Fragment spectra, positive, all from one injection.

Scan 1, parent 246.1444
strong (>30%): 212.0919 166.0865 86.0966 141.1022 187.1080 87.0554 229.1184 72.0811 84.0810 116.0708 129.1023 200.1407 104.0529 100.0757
Ion C10H20N3O4+, likely [M+H]+ of C10H19N3O4; structure open. This scan alone may not settle the call. (p = 0.83). tR 0.6 min.
Structure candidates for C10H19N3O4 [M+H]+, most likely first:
  Asparaginyl-Isoleucine, CCC(C)C(NC(=O)C(N)CC(N)=O)C(=O)O 0.06
  Asn-Leu, CC(C)CC(NC(=O)C(N)CC(N)=O)C(=O)O 0.04
  other 0.90
Peaks:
  72.0811 = C4H10N+
  84.0810 = C5H10N+
  86.0966 = C5H12N+
  87.0554 = C3H7N2O+
  100.0757 = C5H10NO+
  116.0708 = C5H10NO2+
  129.1023 = C6H13N2O+
  141.1022 = C7H13N2O+
  166.0865 = C9H12NO2+ loss of CH8N2O2
  187.1080 = C8H15N2O3+ loss of C2H5NO
  200.1407 = C9H18N3O2+ loss of CH2O2
  229.1184 = C10H17N2O4+ loss of NH3

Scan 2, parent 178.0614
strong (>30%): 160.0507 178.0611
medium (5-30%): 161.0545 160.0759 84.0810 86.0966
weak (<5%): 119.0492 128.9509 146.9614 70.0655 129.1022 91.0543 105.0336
Ion C8H8N3O2+, likely [M+H]+ of C8H7N3O2; structure open. (p = 0.74). tR 0.5 min.
Peaks:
  160.0507 = C8H6N3O+ loss of H2O
  178.0611 = C8H8N3O2+ precursor

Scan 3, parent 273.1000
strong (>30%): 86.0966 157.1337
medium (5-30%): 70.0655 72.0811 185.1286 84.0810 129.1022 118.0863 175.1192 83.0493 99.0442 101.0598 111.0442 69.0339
Ranked ion formulas (unconfirmed): C10H17N4O3S+ (100% of fragment height); C11H18N2O4P+ (96% of fragment height); C12H18ClN2O3+ (93% of fragment height). The first would be C10H16N4O3S as [M+H]+. If C10H17N4O3S+: main product ions: 185.1286 C9H17N2O2+, 175.1192 C6H15N4O2+, 157.1337 C8H17N2O+, 129.1022 C6H13N2O+, 118.0863 C5H12NO2+, 111.0442 C6H7O2+, 101.0598 C5H9O2+, 99.0442 C5H7O2+, 86.0966 C5H12N+, 84.0810 C5H10N+, 83.0493 C5H7O+, 72.0811 C4H10N+, 70.0655 C4H8N+, 69.0339 C4H5O+. tR 0.5 min.

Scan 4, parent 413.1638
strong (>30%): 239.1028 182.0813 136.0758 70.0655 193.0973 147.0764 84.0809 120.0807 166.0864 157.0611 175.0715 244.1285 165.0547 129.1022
By mass alone: 147.0764 C5H11N2O3+, 120.0807 C8H10N+, 84.0809 C5H10N+, 70.0655 C4H8N+. Ranked ion formulas (unconfirmed): C15H26N4NaO8+ (100% of fragment height). tR 0.5 min.

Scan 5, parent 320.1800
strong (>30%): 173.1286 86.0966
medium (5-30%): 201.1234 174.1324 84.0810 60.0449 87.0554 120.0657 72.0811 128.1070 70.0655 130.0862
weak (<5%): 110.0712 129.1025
Ion C13H26N3O6+, likely [M+H]+ of C13H25N3O6; structure open. (p = 0.95). tR 0.5 min.
Structure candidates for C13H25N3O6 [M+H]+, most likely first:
  Ser-Ile-Thr, CCC(C)C(NC(=O)C(N)CO)C(=O)NC(C(=O)O)C(C)O 0.30
  Ser-Leu-Thr, CC(C)CC(NC(=O)C(N)CO)C(=O)NC(C(=O)O)C(C)O 0.07
  other 0.63
Peaks:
  60.0449 = C2H6NO+
  70.0655 = C4H8N+
  72.0811 = C4H10N+
  84.0810 = C5H10N+
  86.0966 = C5H12N+
  87.0554 = C3H7N2O+
  110.0712 = C5H8N3+
  120.0657 = C4H10NO3+
  128.1070 = C7H14NO+
  129.1025 = C6H13N2O+
  130.0862 = C6H12NO2+
  173.1286 = C8H17N2O2+
  201.1234 = C9H17N2O3+

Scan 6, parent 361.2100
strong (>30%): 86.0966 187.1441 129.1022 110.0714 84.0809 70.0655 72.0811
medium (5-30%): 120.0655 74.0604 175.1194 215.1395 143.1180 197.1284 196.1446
[M+H]+ of C15H28N4O6; a weak lead is Leu-Gln-Thr, CC(C)CC(N)C(=O)NC(CCC(N)=O)C(=O)NC(C(=O)O)C(C)O or something close to it. (p = 0.52). tR 0.5 min.
Structure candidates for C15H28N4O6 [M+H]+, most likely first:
  Leu-Gln-Thr, CC(C)CC(N)C(=O)NC(CCC(N)=O)C(=O)NC(C(=O)O)C(C)O 0.33
  Leu-Thr-Gln, CC(C)CC(N)C(=O)NC(C(=O)NC(CCC(N)=O)C(=O)O)C(C)O 0.05
  Ile-Gln-Thr, CCC(C)C(N)C(=O)NC(CCC(N)=O)C(=O)NC(C(=O)O)C(C)O 0.05
  other 0.57
Peaks:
  70.0655 = C4H8N+
  72.0811 = C4H10N+
  74.0604 = C3H8NO+
  84.0809 = C5H10N+
  86.0966 = C5H12N+
  110.0714 = C5H8N3+
  120.0655 = C4H10NO3+
  129.1022 = C6H13N2O+
  143.1180 = C7H15N2O+
  175.1194 = C6H15N4O2+
  187.1441 = C9H19N2O2+
  196.1446 = C10H18N3O+
  197.1284 = C10H17N2O2+
  215.1395 = C10H19N2O3+

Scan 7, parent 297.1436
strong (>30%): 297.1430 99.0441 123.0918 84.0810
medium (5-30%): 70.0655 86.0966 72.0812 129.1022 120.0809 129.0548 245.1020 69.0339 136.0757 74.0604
By mass alone: 123.0918 C7H11N2+, 120.0809 C8H10N+, 86.0966 C5H12N+, 84.0810 C5H10N+, 74.0604 C3H8NO+, 72.0812 C4H10N+, 70.0655 C4H8N+, 69.0339 C4H5O+. Ranked ion formulas (unconfirmed): C14H21N2O5+ (84% of fragment height). tR 0.5 min.

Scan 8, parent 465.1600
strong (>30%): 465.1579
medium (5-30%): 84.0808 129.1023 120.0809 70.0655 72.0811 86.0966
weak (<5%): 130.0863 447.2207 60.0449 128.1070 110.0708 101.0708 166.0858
Best ion formula, uncertain: C18H26N4NaO9+. Another ion of the same compound would help confirm this. (p = 0.70). tR 0.5 min.
Peaks:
  60.0449 = C2H6NO+
  70.0655 = C4H8N+
  72.0811 = C4H10N+
  84.0808 = C5H10N+
  86.0966 = C5H12N+
  101.0708 = C4H9N2O+
  110.0708 = C5H8N3+
  120.0809 = C8H10N+
  128.1070 = C7H14NO+
  129.1023 = C6H13N2O+
  130.0863 = C6H12NO2+
  166.0858 = C9H12NO2+
  465.1579 = C18H26N4NaO9+ precursor

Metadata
Organism or sample type: Rattus norvegicus
MS platform: Q Exactive
Study design: Fecal metabolomics of male Sprague Dawley rats fed a control diet or a prebiotic diet (galactooligosaccharides and polydextrose) over several weeks. Samples were collected at two research sites, alongside environmental and blank controls.
Sample: material: feces
Data set: ONR RatStudy
MassIVE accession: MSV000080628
